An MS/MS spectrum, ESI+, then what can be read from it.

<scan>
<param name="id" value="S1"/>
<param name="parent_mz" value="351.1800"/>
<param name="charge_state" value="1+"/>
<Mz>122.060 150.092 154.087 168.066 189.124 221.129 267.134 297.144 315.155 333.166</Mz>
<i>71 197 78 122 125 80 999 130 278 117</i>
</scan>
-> C14H27N2O8+; most likely C14H26N2O8 as [M+H]+. No structure assigned. Elutes at 0.8 min.
Peaks: 122.060 = C7H8NO+ | 150.092 = C9H12NO+ | 154.087 = C8H12NO2+ | 168.066 = C8H10NO3+ | 189.124 = C8H17N2O3+ | 221.129 = C12H17N2O2+ | 267.134 = C13H19N2O4+ (CH8O4 lost) | 297.144 = C14H21N2O5+ (3 H2O lost) | 315.155 = C14H23N2O6+ (2 H2O lost) | 333.166 = C14H25N2O7+ (H2O lost)

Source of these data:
Organism or sample type: Fusarium culmorum and Serratia plymuthica
Instrument: Q-Exactive
Preparation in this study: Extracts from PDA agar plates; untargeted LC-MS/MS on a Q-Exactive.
Medium: PDA agar
Treatment: co-culture interaction zone
Study: Fusarium - Serratia Interaction
MassIVE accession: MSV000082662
